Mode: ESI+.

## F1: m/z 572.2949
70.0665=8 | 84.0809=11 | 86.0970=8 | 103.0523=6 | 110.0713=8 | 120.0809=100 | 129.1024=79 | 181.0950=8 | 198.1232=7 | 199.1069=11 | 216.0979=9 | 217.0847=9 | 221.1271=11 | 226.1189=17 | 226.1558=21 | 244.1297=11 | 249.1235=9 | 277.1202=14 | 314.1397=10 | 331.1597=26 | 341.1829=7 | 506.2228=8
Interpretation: Low-mass fragments fit 120.0809 C8H10N+, 86.0970 C5H12N+, 84.0809 C5H10N+. Often a marker: 120.0809 (phenylalanine immonium); isomers are possible. Retention 224 s.

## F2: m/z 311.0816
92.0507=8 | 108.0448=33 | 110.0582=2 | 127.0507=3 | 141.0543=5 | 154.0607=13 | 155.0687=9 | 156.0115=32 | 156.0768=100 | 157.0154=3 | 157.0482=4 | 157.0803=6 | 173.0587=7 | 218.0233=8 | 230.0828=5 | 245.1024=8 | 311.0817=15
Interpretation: [M+H]+ of C12H14N4O4S, probably Sulfadimethoxine, COc1cc(NS(=O)(=O)c2ccc(N)cc2)nc(OC)n1. Class: Benzene and substituted derivatives. Confidence 0.79. Retention 234 s.
Ranked candidates for C12H14N4O4S [M+H]+: Sulfadimethoxine, COc1cc(NS(=O)(=O)c2ccc(N)cc2)nc(OC)n1 0.79; sulphamoprine, COc1cc(OC)nc(NS(=O)(=O)c2ccc(N)cc2)n1 0.09; Sulfadoxine, COc1ncnc(NS(=O)(=O)c2ccc(N)cc2)c1OC 0.05; something else 0.07
Annotated peaks: 92.0507 C6H6N+ from *c1ccc(N)cc1; 108.0448 C6H6NO+; 141.0543 C7H9O3+; 154.0607 C6H8N3O2+ from *Nc1cc(OC)nc(OC)n1; 156.0115 C6H6NO2S+ from *S(=O)(=O)c1ccc(N)cc1; 156.0768 C6H10N3O2+ from *Nc1cc(OC)nc(OC)n1; 218.0233 C6H8N3O4S+ from *S(=O)(=O)Nc1cc(OC)nc(OC)n1; 245.1024 C12H13N4O2+ (loss of H2O2S); 311.0817 C12H15N4O4S+ (precursor)

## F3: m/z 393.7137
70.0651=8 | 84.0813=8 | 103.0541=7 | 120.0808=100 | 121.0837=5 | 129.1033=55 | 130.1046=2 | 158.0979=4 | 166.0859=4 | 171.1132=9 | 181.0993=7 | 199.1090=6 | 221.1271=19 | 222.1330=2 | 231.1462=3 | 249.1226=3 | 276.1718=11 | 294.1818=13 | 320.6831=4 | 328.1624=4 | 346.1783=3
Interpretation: Low-mass fragments fit 129.1033 C6H13N2O+, 120.0808 C8H10N+, 103.0541 C8H7+, 84.0813 C5H10N+, 70.0651 C4H8N+. Often a marker: 120.0808 (phenylalanine immonium); isomers are possible. Retention 231 s.

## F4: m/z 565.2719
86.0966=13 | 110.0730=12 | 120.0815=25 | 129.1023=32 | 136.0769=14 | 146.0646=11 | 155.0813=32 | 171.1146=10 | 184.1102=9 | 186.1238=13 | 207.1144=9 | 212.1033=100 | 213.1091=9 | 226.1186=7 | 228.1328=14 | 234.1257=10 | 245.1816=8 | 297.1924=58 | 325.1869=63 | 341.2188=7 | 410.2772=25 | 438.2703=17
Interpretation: Low-mass fragments fit 136.0769 C8H10NO+, 120.0815 C8H10N+, 86.0966 C5H12N+. Often a marker: 120.0815 (phenylalanine immonium); isomers are possible. Ranked ion formulas (unconfirmed): C23H41N4O12+, score 0.12. Retention 229 s.

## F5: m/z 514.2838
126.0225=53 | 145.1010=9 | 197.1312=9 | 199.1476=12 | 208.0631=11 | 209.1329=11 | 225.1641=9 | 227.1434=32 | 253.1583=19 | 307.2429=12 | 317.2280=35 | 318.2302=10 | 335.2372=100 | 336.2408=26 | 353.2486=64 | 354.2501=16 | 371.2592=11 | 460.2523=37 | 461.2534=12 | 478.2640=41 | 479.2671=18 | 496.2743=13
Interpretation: [M+H]+ of C26H43NO7S, probably 7-oxo-taurodeoxycholate, CC(CCC(=O)NCCS(=O)(=O)O)C1CCC2C3C(=O)CC4CC(O)CCC4(C)C3CC(O)C12C. Confidence 0.70. Retention 248 s.
Ranked candidates for C26H43NO7S [M+H]+: 7-oxo-taurodeoxycholate, CC(CCC(=O)NCCS(=O)(=O)O)C1CCC2C3C(=O)CC4CC(O)CCC4(C)C3CC(O)C12C 0.70; something else 0.30
Annotated peaks: 126.0225 C2H8NO3S+; 145.1010 C11H13+; 199.1476 C15H19+; 208.0631 C7H14NO4S+ from *C(C)CCC(=O)NCCS(=O)(=O)O; 209.1329 C16H17+; 225.1641 C17H21+; 227.1434 C16H19O+; 253.1583 C18H21O+; 307.2429 C23H31+; 335.2372 C24H31O+; 353.2486 C24H33O2+; 460.2523 C26H38NO4S+ (loss of 3 H2O); 478.2640 C26H40NO5S+ (loss of 2 H2O); 496.2743 C26H42NO6S+ (loss of H2O)

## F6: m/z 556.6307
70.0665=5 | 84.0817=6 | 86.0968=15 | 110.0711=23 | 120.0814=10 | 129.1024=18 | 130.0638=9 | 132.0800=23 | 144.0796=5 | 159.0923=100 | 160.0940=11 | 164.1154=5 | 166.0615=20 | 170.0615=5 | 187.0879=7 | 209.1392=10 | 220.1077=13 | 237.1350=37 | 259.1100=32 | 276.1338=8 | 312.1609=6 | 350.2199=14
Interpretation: Low-mass fragments fit 120.0814 C8H10N+, 86.0968 C5H12N+, 84.0817 C5H10N+. Retention 226 s.

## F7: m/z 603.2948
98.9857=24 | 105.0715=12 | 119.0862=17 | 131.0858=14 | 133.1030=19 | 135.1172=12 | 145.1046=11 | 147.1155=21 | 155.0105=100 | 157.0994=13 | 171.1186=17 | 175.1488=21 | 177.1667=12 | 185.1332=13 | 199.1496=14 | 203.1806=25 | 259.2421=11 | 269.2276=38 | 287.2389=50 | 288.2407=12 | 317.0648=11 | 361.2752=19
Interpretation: Ion formula probably C29H48O11P+. Confidence 0.73. Retention 370 s.
Annotated peaks: 119.0862 C9H11+; 131.0858 C10H11+; 135.1172 C10H15+; 155.0105 C3H8O5P+; 175.1488 C13H19+; 185.1332 C14H17+; 199.1496 C15H19+; 203.1806 C15H23+; 259.2421 C19H31+; 269.2276 C20H29+; 287.2389 C20H31O+; 361.2752 C23H37O3+

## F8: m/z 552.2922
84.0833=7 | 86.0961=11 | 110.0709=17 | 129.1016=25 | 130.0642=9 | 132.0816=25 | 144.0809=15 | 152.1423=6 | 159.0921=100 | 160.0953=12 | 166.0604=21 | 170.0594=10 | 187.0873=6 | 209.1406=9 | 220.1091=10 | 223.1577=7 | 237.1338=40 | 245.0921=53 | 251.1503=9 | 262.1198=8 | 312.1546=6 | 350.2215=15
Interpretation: Low-mass fragments fit 144.0809 C10H10N+, 132.0816 C9H10N+, 110.0709 C5H8N3+, 86.0961 C5H12N+. Often a marker: 110.0709 (histidine immonium); isomers are possible. Retention 218 s.

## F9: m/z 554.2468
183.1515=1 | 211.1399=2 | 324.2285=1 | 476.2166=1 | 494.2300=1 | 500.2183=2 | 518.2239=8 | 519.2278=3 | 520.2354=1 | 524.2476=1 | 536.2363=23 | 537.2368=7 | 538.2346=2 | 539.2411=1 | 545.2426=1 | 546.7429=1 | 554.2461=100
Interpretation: Neutral losses: H2O to 536.2363, 2 H2O to 518.2239. Retention 239 s.

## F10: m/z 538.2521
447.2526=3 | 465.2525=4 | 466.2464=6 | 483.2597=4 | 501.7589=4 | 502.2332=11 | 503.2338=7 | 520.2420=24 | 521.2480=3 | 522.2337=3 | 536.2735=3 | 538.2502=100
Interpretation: Neutral losses: H2O to 520.2420, 2 H2O to 502.2332. Ranked ion formulas (unconfirmed): C30H34F2N3O4+, score 0.17. Retention 297 s.

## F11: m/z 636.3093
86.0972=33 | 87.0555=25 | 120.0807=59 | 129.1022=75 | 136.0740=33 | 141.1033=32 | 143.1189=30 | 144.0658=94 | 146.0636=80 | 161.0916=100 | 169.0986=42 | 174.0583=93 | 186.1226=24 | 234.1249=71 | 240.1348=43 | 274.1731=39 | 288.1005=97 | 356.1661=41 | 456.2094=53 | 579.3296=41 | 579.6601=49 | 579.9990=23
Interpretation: Low-mass fragments fit 161.0916 C6H13N2O3+, 144.0658 C6H10NO3+, 143.1189 C7H15N2O+, 141.1033 C7H13N2O+, 120.0807 C8H10N+, 87.0555 C3H7N2O+, 86.0972 C5H12N+. Often a marker: 120.0807 (phenylalanine immonium), 86.0972 (leucine or isoleucine immonium); isomers are possible. Retention 226 s.

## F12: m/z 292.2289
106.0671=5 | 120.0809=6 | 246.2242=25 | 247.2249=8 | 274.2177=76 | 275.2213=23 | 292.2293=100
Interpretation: Neutral losses: H2O to 274.2177, CH2O2 to 246.2242. Low-mass fragments fit 120.0809 C8H10N+. Retention 272 s.

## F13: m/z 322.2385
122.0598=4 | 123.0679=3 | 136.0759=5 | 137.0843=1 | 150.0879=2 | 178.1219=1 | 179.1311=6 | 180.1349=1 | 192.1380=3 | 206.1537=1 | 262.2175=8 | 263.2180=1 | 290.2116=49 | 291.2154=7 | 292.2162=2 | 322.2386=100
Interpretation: [M+H]+ of C19H31NO3; a weak lead is methyl 12-(5-hydroxy-6-methyl-2-pyridinyl)dodecanoate, COC(=O)CCCCCCCCCCCc1ccc(O)c(C)n1 or something close to it. Confidence 0.51. Retention 288 s.
Ranked candidates for C19H31NO3 [M+H]+: methyl 12-(5-hydroxy-6-methyl-2-pyridinyl)dodecanoate, COC(=O)CCCCCCCCCCCc1ccc(O)c(C)n1 0.27; something else 0.73
Annotated peaks: 122.0598 C7H8NO+; 136.0759 C8H10NO+; 179.1311 C11H17NO+•; 192.1380 C12H18NO+; 262.2175 C17H28NO+ (loss of C2H4O2); 290.2116 C18H28NO2+ (loss of CH4O); 322.2386 C19H32NO3+ (precursor)

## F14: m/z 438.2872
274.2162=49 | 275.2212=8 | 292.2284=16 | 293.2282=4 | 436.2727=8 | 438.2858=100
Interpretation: Ion formula probably C24H40NO6+. Confidence 0.57. Retention 255 s.
Annotated peaks: 274.2162 C18H28NO+; 292.2284 C18H30NO2+; 293.2282 C22H29+; 438.2858 C24H40NO6+ (precursor)

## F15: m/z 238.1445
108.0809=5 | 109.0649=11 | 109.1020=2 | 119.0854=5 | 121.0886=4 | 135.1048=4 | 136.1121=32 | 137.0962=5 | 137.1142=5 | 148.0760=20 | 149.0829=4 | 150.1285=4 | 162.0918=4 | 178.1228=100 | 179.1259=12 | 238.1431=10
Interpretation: C13H20NO3+; most likely C13H19NO3 as [M+H]+. No structure assigned. Confidence 0.85. Retention 296 s.
Annotated peaks: 108.0809 C7H10N+; 109.0649 C7H9O+; 119.0854 C9H11+; 136.1121 C9H14N+; 137.0962 C9H13O+; 148.0760 C9H10NO+ (loss of C4H10O2); 150.1285 C10H16N+ (loss of C3H4O3); 178.1228 C11H16NO+ (loss of C2H4O2); 238.1431 C13H20NO3+ (precursor)

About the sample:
Source: Mus musculus
MS platform: impact
Method: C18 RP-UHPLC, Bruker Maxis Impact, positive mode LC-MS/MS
